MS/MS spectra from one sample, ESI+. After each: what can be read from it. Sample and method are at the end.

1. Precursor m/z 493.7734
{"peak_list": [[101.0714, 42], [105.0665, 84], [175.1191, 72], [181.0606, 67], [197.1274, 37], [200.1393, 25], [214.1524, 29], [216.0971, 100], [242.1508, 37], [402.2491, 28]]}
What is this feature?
Low-mass fragments fit 105.0665 C3H9N2O2+, 101.0714 C4H9N2O+. It comes off at 162 s.

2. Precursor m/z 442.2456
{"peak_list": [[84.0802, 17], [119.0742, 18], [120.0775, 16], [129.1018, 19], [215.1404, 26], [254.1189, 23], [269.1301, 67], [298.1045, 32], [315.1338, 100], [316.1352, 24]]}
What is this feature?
No annotation. It comes off at 165 s.

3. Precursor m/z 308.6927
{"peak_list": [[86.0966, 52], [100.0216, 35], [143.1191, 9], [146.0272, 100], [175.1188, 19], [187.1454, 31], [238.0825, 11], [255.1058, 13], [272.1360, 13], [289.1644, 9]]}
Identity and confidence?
Low-mass fragments fit 86.0966 C5H12N+. It comes off at 155 s.

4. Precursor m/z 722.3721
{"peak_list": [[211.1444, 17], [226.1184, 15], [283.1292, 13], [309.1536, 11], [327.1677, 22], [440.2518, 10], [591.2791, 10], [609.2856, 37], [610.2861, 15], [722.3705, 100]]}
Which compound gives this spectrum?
Likely formula C33H51N7O11 ([M+H]+, ion C33H52N7O11+). Likely class: Polypeptides. Confidence 0.87. It comes off at 172 s.
Peak assignments: 211.1444: C11H19N2O2+; 226.1184: C10H16N3O3+; 283.1292: C13H19N2O5+; 327.1677: C14H23N4O5+; 440.2518: C20H34N5O6+; 722.3705: precursor

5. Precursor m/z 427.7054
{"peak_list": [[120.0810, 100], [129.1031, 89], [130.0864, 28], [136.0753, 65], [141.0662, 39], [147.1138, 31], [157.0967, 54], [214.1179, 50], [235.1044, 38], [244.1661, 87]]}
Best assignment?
Low-mass fragments fit 141.0662 C6H9N2O2+, 130.0864 C6H12NO2+, 120.0810 C8H10N+. It comes off at 169 s.

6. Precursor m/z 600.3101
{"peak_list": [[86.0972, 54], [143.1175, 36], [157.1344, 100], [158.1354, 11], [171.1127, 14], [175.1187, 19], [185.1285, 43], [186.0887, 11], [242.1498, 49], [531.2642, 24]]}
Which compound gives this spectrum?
No annotation. It comes off at 165 s.

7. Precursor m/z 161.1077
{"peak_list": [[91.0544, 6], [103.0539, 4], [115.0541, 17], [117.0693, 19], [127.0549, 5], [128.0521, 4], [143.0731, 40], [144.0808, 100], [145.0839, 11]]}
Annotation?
Likely Tryptamine, NCCc1c[nH]c2ccccc12 (C10H12N2, [M+H]+). Likely class: Indoles and derivatives. Confidence 0.83. It comes off at 86 s.
Peak assignments: 91.0544: C7H7+ (loss of C3H6N2); 103.0539: C8H7+ (loss of C2H6N2); 115.0541: C9H7+ (loss of CH6N2); 117.0693: C9H9+ (loss of CH4N2); 143.0731: C10H9N+•; 144.0808: C10H10N+ (loss of NH3)
Chance of each structure for C10H12N2 [M+H]+: Tryptamine, NCCc1c[nH]c2ccccc12, p=83%; other, p=17%

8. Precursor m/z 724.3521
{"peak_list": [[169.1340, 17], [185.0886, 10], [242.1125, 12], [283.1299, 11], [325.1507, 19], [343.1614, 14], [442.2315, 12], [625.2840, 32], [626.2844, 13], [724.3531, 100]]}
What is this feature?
Likely formula C32H49N7O12 ([M+H]+, ion C32H50N7O12+). Confidence 0.88. It comes off at 160 s.
Peak assignments: 169.1340: C9H17N2O+; 242.1125: C8H14N6O3+•; 625.2840: C27H41N6O11+ (loss of C5H9NO); 724.3531: precursor
Chance of each structure for C32H49N7O12 [M+H]+: CC(C)C(N)C(=O)N1CCCC1C(=O)NC(CO)C(=O)NCC(=O)NC(C(=O)NC(C(=O)NC(Cc1ccc(O)cc1)C(=O)O)C(C)O)C(C)O (in silico), p=19%; other, p=81%

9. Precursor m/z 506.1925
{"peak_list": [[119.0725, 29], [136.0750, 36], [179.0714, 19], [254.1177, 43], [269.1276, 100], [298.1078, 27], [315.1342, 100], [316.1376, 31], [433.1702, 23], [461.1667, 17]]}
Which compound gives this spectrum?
Likely formula C27H27N3O7 ([M+H]+, ion C27H28N3O7+). Likely class: Carboxylic acids and derivatives. Confidence 0.96. It comes off at 174 s.
Peak assignments: 119.0725: C8H9N+•; 136.0750: C8H10NO+; 179.0714: C10H11O3+; 254.1177: C16H16NO2+; 298.1078: C17H16NO4+; 315.1342: C17H19N2O4+ (loss of C10H9NO3)
Chance of each structure for C27H27N3O7 [M+H]+: NC1Cc2ccc(O)c(c2)Oc2ccc(cc2)CC(C(=O)O)NC(=O)C(Cc2ccc(O)cc2)NC1=O (in silico), p=14%; NC1Cc2ccc(cc2)Oc2cc(ccc2O)CC(C(=O)O)N=C(O)C(Cc2ccc(O)cc2)N=C1O (in silico), p=3%; other, p=83%

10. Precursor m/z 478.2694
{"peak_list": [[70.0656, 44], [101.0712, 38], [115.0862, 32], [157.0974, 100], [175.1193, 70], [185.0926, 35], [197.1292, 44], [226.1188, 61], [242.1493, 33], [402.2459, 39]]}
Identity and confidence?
Candidate ion formulas, none certain: C20H40N5O6S+ 0.12. Low-mass fragments fit 157.0974 C7H13N2O2+, 115.0862 C5H11N2O+, 101.0712 C4H9N2O+, 70.0656 C4H8N+. It comes off at 171 s.

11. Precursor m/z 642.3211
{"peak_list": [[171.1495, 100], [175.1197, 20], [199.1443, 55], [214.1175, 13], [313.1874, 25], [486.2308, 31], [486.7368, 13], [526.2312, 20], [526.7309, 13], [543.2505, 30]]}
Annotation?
Low-mass fragments fit 171.1495 C9H19N2O+. It comes off at 160 s.

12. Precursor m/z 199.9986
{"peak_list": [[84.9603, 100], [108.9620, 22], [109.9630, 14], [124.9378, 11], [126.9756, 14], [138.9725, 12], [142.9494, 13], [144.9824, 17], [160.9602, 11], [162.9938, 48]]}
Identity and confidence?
Reads as inorganic or metal-containing ion. Confidence 0.65. It comes off at 11 s.

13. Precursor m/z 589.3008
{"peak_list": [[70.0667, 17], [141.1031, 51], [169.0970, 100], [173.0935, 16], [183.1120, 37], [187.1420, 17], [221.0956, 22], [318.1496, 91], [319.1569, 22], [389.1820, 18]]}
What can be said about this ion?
No annotation. It comes off at 177 s.

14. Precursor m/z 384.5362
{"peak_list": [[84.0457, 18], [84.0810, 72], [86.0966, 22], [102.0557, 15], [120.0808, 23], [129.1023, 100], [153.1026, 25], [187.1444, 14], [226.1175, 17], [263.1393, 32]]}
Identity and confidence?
Low-mass fragments fit 153.1026 C8H13N2O+, 129.1023 C6H13N2O+, 120.0808 C8H10N+, 102.0557 C4H8NO2+, 86.0966 C5H12N+, 84.0810 C5H10N+. It comes off at 168 s.

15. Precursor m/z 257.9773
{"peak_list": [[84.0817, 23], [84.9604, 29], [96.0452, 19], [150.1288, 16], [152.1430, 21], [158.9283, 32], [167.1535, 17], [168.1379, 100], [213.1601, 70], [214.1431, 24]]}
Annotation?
Reads as inorganic or metal-containing ion. This scan alone may not settle the call. Confidence 0.78. It comes off at 13 s.

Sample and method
Species: Acinonyx jubatus
Instrument: maXis
Sample: time: DAY 102; method: C18 positive ESI maXis; health: healthy; material: feces
Dataset: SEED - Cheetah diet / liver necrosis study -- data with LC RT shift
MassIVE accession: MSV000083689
